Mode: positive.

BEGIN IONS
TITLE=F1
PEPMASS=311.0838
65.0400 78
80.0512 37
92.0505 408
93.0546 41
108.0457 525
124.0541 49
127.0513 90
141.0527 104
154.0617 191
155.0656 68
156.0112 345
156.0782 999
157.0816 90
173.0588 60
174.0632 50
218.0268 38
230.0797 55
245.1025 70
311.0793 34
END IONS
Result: Likely Sulfadimethoxine, COc1cc(NS(=O)(=O)c2ccc(N)cc2)nc(OC)n1 (C12H14N4O4S, [M+H]+). Likely class: Benzene and substituted derivatives. A better scan would help confirm this. Confidence 0.74. Elutes at 263 s.
Ranked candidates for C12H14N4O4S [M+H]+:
  Sulfadimethoxine, COc1cc(NS(=O)(=O)c2ccc(N)cc2)nc(OC)n1 (0.74)
  sulphamoprine, COc1cc(OC)nc(NS(=O)(=O)c2ccc(N)cc2)n1 (0.08)
  Sulfadoxine, COc1ncnc(NS(=O)(=O)c2ccc(N)cc2)c1OC (0.05)
  none of these (0.13)

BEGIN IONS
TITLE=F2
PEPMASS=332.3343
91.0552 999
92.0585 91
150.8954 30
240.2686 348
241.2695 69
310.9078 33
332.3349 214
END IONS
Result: Likely Benzyl-dimethyl-tetradecylammonium, CCCCCCCCCCCCCC[N+](C)(C)Cc1ccccc1 or a close isomer (C23H42N, [M]+). Likely class: Benzene and substituted derivatives. A better scan would help confirm this. Confidence 0.81. Elutes at 442 s.
Ranked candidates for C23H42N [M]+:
  Benzyl-dimethyl-tetradecylammonium, CCCCCCCCCCCCCC[N+](C)(C)Cc1ccccc1 (0.81)
  none of these (0.19)

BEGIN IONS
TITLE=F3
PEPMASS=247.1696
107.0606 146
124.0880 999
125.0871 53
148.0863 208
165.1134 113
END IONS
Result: Peaks explained: 148.0863 C8H10N3+, 124.0880 C6H10N3+. Ion formula probably C12H19N6+. Confidence 0.74. Elutes at 574 s.

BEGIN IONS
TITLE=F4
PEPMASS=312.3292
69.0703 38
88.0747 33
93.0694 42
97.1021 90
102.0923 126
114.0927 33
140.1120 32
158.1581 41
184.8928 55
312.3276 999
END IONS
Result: Ion formula probably C20H42NO+. A better scan would help confirm this. Confidence 0.70. Elutes at 593 s.
Ranked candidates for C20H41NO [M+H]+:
  Icosanamide, CCCCCCCCCCCCCCCCCCCC(N)=O (0.13)
  3,7,11,15-tetramethylhexadecanamide, CC(C)CCCC(C)CCCC(C)CCCC(C)CC(N)=O (0.03)
  none of these (0.84)

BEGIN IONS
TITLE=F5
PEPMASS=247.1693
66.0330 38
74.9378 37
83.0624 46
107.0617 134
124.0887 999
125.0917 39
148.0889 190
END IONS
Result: Ion formula probably C12H19N6+. Some main peaks are unassigned, so the spectrum may be mixed. Elutes at 606 s.

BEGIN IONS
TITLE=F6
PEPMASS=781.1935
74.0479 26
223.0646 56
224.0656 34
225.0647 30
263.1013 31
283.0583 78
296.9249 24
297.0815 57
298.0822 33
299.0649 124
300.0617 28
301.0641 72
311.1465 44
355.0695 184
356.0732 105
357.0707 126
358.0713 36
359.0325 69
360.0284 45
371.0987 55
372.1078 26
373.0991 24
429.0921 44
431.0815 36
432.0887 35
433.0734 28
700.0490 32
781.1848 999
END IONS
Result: Reads as siloxane background ion. A better scan would help confirm this. Confidence 0.93. Elutes at 639 s.

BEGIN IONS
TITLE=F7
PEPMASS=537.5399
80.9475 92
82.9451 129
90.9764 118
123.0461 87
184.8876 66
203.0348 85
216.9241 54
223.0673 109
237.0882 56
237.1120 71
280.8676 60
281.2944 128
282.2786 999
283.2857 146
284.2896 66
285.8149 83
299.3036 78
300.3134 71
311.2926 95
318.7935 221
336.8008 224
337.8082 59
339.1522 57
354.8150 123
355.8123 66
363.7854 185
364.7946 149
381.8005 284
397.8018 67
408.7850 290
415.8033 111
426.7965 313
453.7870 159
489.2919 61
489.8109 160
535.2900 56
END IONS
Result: Peaks explained: 311.2926 C20H39O2+, 299.3036 C18H39N2O+, 282.2786 C18H36NO+, 281.2944 C18H37N2+. Tentatively N-[2-(hexadecanoylamino)ethyl]hexadecanamide, CCCCCCCCCCCCCCCC(=O)NCCNC(=O)CCCCCCCCCCCCCCC or a related isomer (C34H68N2O2, [M+H]+). Some main peaks are unassigned, so the spectrum may be mixed. Elutes at 648 s.

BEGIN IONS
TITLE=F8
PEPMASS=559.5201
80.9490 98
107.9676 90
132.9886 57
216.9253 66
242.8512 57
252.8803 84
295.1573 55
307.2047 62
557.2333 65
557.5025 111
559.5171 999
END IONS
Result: Ion formula C34H68N2NaO2+; adduct and structure open. This ion alone may not settle the call. Elutes at 649 s.

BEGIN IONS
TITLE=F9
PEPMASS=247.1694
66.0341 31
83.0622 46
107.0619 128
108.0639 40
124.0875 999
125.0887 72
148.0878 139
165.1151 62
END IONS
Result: Main product ions: 148.0878 C8H10N3+, 124.0875 C6H10N3+. Ion formula probably C12H19N6+. Confidence 0.74. Elutes at 668 s.

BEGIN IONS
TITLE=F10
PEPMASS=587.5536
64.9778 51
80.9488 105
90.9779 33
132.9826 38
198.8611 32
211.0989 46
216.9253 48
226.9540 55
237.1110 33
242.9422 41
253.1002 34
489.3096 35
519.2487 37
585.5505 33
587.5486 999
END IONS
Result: Reads as inorganic or metal-containing ion. A better scan would help confirm this. Confidence 0.78. Elutes at 672 s.

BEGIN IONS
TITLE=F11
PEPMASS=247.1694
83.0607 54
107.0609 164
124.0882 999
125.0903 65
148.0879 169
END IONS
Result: Fragments: 148.0879 C8H10N3+, 107.0609 C6H7N2+, 83.0607 C4H7N2+. Ion formula probably C12H19N6+. Elutes at 699 s.

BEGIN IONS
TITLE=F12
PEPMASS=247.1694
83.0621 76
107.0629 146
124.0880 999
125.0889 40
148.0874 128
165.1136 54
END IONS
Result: Assigned ions: 148.0874 C8H10N3+, 124.0880 C6H10N3+. Ion formula probably C12H19N6+. Confidence 0.74. Elutes at 760 s.

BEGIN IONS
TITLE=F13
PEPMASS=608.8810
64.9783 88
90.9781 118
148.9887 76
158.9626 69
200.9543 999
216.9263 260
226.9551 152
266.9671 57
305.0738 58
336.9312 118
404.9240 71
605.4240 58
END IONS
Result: Reads as inorganic or metal-containing ion. Confidence 0.80. Elutes at 785 s.

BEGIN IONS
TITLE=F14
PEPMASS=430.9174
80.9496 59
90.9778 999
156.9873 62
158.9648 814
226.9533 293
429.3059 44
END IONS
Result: Likely salt cluster ion: C6H6O12Na7+. Confidence 0.84. Elutes at 786 s.

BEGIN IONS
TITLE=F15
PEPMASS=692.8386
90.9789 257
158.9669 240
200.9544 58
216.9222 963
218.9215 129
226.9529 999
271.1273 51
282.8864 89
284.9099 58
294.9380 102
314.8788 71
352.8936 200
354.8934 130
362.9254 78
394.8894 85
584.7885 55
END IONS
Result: Reads as inorganic or metal-containing ion. Confidence 0.80. Elutes at 786 s.

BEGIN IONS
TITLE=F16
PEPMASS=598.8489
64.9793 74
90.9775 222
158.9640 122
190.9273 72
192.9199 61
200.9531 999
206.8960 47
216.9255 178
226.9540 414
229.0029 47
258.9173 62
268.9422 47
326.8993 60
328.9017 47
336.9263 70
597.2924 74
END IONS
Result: Reads as inorganic or metal-containing ion. Confidence 0.80. Elutes at 786 s.

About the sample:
Acquired on: maXis
Run type: blank
Dataset: IBD Severity Part 2 Human Samples
Accession: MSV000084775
